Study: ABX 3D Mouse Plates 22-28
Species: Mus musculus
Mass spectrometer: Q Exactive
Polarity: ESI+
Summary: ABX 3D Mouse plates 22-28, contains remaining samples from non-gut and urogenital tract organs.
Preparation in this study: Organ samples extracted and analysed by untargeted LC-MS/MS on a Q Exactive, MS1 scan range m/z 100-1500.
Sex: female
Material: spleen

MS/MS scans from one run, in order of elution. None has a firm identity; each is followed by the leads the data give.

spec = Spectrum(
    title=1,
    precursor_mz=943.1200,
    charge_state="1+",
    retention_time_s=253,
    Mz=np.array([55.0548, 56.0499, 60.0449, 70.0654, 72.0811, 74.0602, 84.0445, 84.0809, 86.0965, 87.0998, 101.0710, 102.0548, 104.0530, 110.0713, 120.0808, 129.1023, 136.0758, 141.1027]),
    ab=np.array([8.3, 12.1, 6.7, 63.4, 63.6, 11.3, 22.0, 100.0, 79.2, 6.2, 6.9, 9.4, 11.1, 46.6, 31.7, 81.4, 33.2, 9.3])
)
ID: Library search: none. No confident formula. Fragments with one fitting formula: 141.1027 C7H13N2O+, 136.0758 C8H10NO+, 129.1023 C6H13N2O+, 120.0808 C8H10N+, 110.0713 C5H8N3+, 102.0548 C4H8NO2+, 101.0710 C4H9N2O+, 86.0965 C5H12N+, 84.0809 C5H10N+, 84.0445 C4H6NO+, 74.0602 C3H8NO+, 72.0811 C4H10N+, 70.0654 C4H8N+, 60.0449 C2H6NO+, 56.0499 C3H6N+. Possible markers: 136.0758 (tyrosine immonium), 120.0808 (phenylalanine immonium), 110.0713 (histidine immonium).

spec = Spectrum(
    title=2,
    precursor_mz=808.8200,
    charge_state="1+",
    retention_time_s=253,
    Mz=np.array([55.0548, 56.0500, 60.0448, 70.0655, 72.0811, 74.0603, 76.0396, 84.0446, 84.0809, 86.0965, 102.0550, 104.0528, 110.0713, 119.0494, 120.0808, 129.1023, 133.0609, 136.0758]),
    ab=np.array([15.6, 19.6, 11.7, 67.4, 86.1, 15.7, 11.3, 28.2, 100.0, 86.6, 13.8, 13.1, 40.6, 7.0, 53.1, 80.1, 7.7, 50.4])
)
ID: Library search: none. No confident formula. Fragments with one fitting formula: 136.0758 C8H10NO+, 129.1023 C6H13N2O+, 120.0808 C8H10N+, 110.0713 C5H8N3+, 102.0550 C4H8NO2+, 86.0965 C5H12N+, 84.0809 C5H10N+, 84.0446 C4H6NO+, 76.0396 C2H6NO2+, 74.0603 C3H8NO+, 72.0811 C4H10N+, 70.0655 C4H8N+, 60.0448 C2H6NO+, 56.0500 C3H6N+, 55.0548 C4H7+. Possible markers: 136.0758 (tyrosine immonium), 120.0808 (phenylalanine immonium), 110.0713 (histidine immonium).

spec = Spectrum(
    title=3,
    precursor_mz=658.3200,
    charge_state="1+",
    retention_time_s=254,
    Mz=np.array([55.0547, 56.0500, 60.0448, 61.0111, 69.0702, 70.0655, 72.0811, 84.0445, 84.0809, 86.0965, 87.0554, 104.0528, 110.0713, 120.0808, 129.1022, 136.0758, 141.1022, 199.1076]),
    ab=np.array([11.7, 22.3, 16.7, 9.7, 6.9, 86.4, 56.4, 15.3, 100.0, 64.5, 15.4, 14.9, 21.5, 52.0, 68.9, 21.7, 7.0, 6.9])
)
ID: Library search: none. No confident formula. Fragments with one fitting formula: 141.1022 C7H13N2O+, 136.0758 C8H10NO+, 129.1022 C6H13N2O+, 120.0808 C8H10N+, 110.0713 C5H8N3+, 87.0554 C3H7N2O+, 86.0965 C5H12N+, 84.0809 C5H10N+, 84.0445 C4H6NO+, 72.0811 C4H10N+, 70.0655 C4H8N+, 69.0702 C5H9+, 60.0448 C2H6NO+, 56.0500 C3H6N+, 55.0547 C4H7+. Possible markers: 136.0758 (tyrosine immonium), 120.0808 (phenylalanine immonium), 110.0713 (histidine immonium).

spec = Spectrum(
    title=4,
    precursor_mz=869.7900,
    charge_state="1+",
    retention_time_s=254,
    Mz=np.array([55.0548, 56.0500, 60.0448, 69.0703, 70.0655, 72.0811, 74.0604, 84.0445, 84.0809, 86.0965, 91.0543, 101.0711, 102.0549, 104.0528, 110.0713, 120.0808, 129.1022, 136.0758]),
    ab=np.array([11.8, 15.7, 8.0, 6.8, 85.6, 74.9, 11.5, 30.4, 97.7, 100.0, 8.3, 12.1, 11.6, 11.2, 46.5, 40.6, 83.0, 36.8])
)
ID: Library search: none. No confident formula. Fragments with one fitting formula: 136.0758 C8H10NO+, 129.1022 C6H13N2O+, 120.0808 C8H10N+, 110.0713 C5H8N3+, 102.0549 C4H8NO2+, 101.0711 C4H9N2O+, 91.0543 C7H7+, 86.0965 C5H12N+, 84.0809 C5H10N+, 84.0445 C4H6NO+, 74.0604 C3H8NO+, 72.0811 C4H10N+, 70.0655 C4H8N+, 69.0703 C5H9+, 60.0448 C2H6NO+, 56.0500 C3H6N+, 55.0548 C4H7+. Possible markers: 136.0758 (tyrosine immonium), 120.0808 (phenylalanine immonium), 110.0713 (histidine immonium).

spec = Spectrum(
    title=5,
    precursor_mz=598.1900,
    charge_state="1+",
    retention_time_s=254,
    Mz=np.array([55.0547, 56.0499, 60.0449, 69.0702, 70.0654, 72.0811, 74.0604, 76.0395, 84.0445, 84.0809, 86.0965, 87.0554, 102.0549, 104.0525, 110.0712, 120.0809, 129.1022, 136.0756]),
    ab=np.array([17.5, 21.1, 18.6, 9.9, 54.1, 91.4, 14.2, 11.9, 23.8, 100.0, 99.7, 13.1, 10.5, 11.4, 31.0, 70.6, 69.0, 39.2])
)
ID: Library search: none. No confident formula. Fragments with one fitting formula: 136.0756 C8H10NO+, 129.1022 C6H13N2O+, 120.0809 C8H10N+, 110.0712 C5H8N3+, 102.0549 C4H8NO2+, 87.0554 C3H7N2O+, 86.0965 C5H12N+, 84.0809 C5H10N+, 84.0445 C4H6NO+, 76.0395 C2H6NO2+, 74.0604 C3H8NO+, 72.0811 C4H10N+, 70.0654 C4H8N+, 69.0702 C5H9+, 60.0449 C2H6NO+, 56.0499 C3H6N+, 55.0547 C4H7+. Possible markers: 136.0756 (tyrosine immonium), 120.0809 (phenylalanine immonium), 110.0712 (histidine immonium).

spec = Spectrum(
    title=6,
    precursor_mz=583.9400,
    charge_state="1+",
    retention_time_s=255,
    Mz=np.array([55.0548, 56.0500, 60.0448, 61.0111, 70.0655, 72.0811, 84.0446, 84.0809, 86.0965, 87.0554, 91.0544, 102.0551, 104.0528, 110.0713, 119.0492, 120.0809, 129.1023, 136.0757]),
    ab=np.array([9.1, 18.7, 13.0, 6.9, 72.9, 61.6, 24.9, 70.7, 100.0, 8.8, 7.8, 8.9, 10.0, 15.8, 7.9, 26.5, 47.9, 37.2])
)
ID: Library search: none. No confident formula. Fragments with one fitting formula: 136.0757 C8H10NO+, 129.1023 C6H13N2O+, 120.0809 C8H10N+, 110.0713 C5H8N3+, 102.0551 C4H8NO2+, 91.0544 C7H7+, 87.0554 C3H7N2O+, 86.0965 C5H12N+, 84.0809 C5H10N+, 84.0446 C4H6NO+, 72.0811 C4H10N+, 70.0655 C4H8N+, 60.0448 C2H6NO+, 56.0500 C3H6N+, 55.0548 C4H7+. Possible markers: 136.0757 (tyrosine immonium), 120.0809 (phenylalanine immonium), 110.0713 (histidine immonium).

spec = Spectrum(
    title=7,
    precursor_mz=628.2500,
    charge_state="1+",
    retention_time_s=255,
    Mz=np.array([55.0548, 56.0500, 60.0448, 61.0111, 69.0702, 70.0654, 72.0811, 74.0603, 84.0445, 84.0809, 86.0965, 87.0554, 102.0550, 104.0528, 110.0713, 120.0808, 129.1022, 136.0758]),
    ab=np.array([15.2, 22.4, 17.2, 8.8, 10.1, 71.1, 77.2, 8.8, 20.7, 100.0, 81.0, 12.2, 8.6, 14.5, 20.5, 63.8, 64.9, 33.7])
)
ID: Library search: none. Ranked ion formulas (unconfirmed): C31H38N3O11+, score 0.18. Fragments with one fitting formula: 136.0758 C8H10NO+, 129.1022 C6H13N2O+, 120.0808 C8H10N+, 110.0713 C5H8N3+, 102.0550 C4H8NO2+, 87.0554 C3H7N2O+, 86.0965 C5H12N+, 84.0809 C5H10N+, 84.0445 C4H6NO+, 74.0603 C3H8NO+, 72.0811 C4H10N+, 70.0654 C4H8N+, 69.0702 C5H9+, 60.0448 C2H6NO+, 56.0500 C3H6N+, 55.0548 C4H7+. Possible markers: 136.0758 (tyrosine immonium), 120.0808 (phenylalanine immonium), 110.0713 (histidine immonium).

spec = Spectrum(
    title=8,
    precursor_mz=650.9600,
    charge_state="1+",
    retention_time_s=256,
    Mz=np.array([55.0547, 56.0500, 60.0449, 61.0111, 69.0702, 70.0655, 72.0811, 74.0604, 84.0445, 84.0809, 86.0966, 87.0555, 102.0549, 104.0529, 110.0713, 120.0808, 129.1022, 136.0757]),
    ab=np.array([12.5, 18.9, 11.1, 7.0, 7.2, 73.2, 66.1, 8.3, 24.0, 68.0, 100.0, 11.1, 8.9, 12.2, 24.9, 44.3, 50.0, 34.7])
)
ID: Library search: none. No confident formula. Fragments with one fitting formula: 136.0757 C8H10NO+, 129.1022 C6H13N2O+, 120.0808 C8H10N+, 110.0713 C5H8N3+, 102.0549 C4H8NO2+, 87.0555 C3H7N2O+, 86.0966 C5H12N+, 84.0809 C5H10N+, 84.0445 C4H6NO+, 74.0604 C3H8NO+, 72.0811 C4H10N+, 70.0655 C4H8N+, 69.0702 C5H9+, 60.0449 C2H6NO+, 56.0500 C3H6N+, 55.0547 C4H7+. Possible markers: 136.0757 (tyrosine immonium), 120.0808 (phenylalanine immonium), 110.0713 (histidine immonium).

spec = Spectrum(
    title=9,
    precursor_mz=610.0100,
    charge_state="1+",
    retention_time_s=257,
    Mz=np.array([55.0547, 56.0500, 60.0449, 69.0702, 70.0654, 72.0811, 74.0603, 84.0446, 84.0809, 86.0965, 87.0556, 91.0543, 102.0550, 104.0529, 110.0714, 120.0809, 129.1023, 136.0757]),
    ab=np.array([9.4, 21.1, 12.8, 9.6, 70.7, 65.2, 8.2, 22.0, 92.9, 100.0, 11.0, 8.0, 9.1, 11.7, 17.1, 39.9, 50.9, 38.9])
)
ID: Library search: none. No confident formula. Fragments with one fitting formula: 136.0757 C8H10NO+, 129.1023 C6H13N2O+, 120.0809 C8H10N+, 110.0714 C5H8N3+, 102.0550 C4H8NO2+, 91.0543 C7H7+, 87.0556 C3H7N2O+, 86.0965 C5H12N+, 84.0809 C5H10N+, 84.0446 C4H6NO+, 74.0603 C3H8NO+, 72.0811 C4H10N+, 70.0654 C4H8N+, 69.0702 C5H9+, 60.0449 C2H6NO+, 56.0500 C3H6N+, 55.0547 C4H7+. Possible markers: 136.0757 (tyrosine immonium), 120.0809 (phenylalanine immonium), 110.0714 (histidine immonium).

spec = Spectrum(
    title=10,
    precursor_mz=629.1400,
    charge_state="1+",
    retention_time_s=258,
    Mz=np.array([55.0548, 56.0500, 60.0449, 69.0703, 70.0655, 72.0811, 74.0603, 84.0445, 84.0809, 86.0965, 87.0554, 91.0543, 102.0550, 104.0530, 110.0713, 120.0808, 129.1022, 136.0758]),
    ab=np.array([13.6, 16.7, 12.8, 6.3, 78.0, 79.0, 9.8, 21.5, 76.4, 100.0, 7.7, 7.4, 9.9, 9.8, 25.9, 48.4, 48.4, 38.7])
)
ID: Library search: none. No confident formula. Fragments with one fitting formula: 136.0758 C8H10NO+, 129.1022 C6H13N2O+, 120.0808 C8H10N+, 110.0713 C5H8N3+, 102.0550 C4H8NO2+, 91.0543 C7H7+, 87.0554 C3H7N2O+, 86.0965 C5H12N+, 84.0809 C5H10N+, 84.0445 C4H6NO+, 74.0603 C3H8NO+, 72.0811 C4H10N+, 70.0655 C4H8N+, 69.0703 C5H9+, 60.0449 C2H6NO+, 56.0500 C3H6N+, 55.0548 C4H7+. Possible markers: 136.0758 (tyrosine immonium), 120.0808 (phenylalanine immonium), 110.0713 (histidine immonium).

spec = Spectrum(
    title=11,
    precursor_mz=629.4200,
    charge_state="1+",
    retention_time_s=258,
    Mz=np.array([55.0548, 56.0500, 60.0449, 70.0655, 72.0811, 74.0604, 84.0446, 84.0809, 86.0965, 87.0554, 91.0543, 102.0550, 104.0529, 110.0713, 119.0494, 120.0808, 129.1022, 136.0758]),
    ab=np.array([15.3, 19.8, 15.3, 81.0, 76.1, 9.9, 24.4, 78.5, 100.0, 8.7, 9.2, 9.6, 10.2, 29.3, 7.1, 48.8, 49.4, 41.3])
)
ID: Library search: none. No confident formula. Fragments with one fitting formula: 136.0758 C8H10NO+, 129.1022 C6H13N2O+, 120.0808 C8H10N+, 110.0713 C5H8N3+, 102.0550 C4H8NO2+, 91.0543 C7H7+, 87.0554 C3H7N2O+, 86.0965 C5H12N+, 84.0809 C5H10N+, 84.0446 C4H6NO+, 74.0604 C3H8NO+, 72.0811 C4H10N+, 70.0655 C4H8N+, 60.0449 C2H6NO+, 56.0500 C3H6N+, 55.0548 C4H7+. Possible markers: 136.0758 (tyrosine immonium), 120.0808 (phenylalanine immonium), 110.0713 (histidine immonium).

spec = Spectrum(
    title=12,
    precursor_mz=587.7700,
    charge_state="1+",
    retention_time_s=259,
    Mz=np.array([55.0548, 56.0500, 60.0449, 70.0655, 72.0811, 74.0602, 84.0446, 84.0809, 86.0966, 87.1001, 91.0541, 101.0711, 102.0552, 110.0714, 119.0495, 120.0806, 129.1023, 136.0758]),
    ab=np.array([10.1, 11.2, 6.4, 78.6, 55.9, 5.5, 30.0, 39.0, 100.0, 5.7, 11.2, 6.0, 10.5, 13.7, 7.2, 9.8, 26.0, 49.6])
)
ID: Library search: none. No confident formula. Fragments with one fitting formula: 136.0758 C8H10NO+, 129.1023 C6H13N2O+, 120.0806 C8H10N+, 110.0714 C5H8N3+, 102.0552 C4H8NO2+, 101.0711 C4H9N2O+, 91.0541 C7H7+, 86.0966 C5H12N+, 84.0809 C5H10N+, 84.0446 C4H6NO+, 74.0602 C3H8NO+, 72.0811 C4H10N+, 70.0655 C4H8N+, 60.0449 C2H6NO+, 56.0500 C3H6N+. Possible markers: 136.0758 (tyrosine immonium), 86.0966 (leucine or isoleucine immonium), 84.0809 (lysine or pipecolate immonium).

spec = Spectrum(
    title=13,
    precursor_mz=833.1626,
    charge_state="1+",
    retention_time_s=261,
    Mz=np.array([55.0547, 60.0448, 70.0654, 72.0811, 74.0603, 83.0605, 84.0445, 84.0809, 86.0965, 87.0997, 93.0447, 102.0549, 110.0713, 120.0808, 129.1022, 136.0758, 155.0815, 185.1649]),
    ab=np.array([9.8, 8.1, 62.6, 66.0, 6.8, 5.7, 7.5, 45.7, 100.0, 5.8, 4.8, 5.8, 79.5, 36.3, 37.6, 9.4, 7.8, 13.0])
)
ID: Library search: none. No confident formula. Fragments with one fitting formula: 155.0815 C7H11N2O2+, 136.0758 C8H10NO+, 129.1022 C6H13N2O+, 120.0808 C8H10N+, 110.0713 C5H8N3+, 102.0549 C4H8NO2+, 86.0965 C5H12N+, 84.0809 C5H10N+, 84.0445 C4H6NO+, 83.0605 C4H7N2+, 74.0603 C3H8NO+, 72.0811 C4H10N+, 70.0654 C4H8N+, 60.0448 C2H6NO+, 55.0547 C4H7+. Possible markers: 120.0808 (phenylalanine immonium), 110.0713 (histidine immonium), 86.0965 (leucine or isoleucine immonium).

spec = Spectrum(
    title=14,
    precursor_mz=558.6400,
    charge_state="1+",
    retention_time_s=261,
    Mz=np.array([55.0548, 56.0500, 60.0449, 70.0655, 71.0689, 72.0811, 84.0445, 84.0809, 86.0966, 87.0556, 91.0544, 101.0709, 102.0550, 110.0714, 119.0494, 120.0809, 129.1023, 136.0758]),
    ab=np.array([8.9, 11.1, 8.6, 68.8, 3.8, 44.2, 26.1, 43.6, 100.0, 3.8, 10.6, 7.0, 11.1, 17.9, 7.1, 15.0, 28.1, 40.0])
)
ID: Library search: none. No confident formula. Fragments with one fitting formula: 136.0758 C8H10NO+, 129.1023 C6H13N2O+, 120.0809 C8H10N+, 110.0714 C5H8N3+, 102.0550 C4H8NO2+, 101.0709 C4H9N2O+, 91.0544 C7H7+, 86.0966 C5H12N+, 84.0809 C5H10N+, 84.0445 C4H6NO+, 72.0811 C4H10N+, 70.0655 C4H8N+, 60.0449 C2H6NO+, 56.0500 C3H6N+. Possible markers: 136.0758 (tyrosine immonium), 110.0714 (histidine immonium), 86.0966 (leucine or isoleucine immonium).

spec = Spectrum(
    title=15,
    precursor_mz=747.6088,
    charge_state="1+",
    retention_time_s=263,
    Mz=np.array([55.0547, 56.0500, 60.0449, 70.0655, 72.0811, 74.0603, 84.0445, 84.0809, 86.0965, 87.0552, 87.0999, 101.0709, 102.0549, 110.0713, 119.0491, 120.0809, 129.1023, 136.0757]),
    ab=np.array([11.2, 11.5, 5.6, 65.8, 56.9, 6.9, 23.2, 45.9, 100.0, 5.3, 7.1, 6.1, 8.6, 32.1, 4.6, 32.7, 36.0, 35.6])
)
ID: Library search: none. Ranked ion formulas (unconfirmed): C41H83N2O9+, score 0.68. Under C41H83N2O9+: fragments: 136.0757 C8H10NO+, 129.1023 C6H13N2O+, 120.0809 C8H10N+, 119.0491 C8H7O+, 102.0549 C4H8NO2+, 101.0709 C4H9N2O+, 87.0552 C3H7N2O+, 86.0965 C5H12N+, 84.0809 C5H10N+, 84.0445 C4H6NO+, 74.0603 C3H8NO+, 72.0811 C4H10N+, 70.0655 C4H8N+, 60.0449 C2H6NO+, 56.0500 C3H6N+, 55.0547 C4H7+.
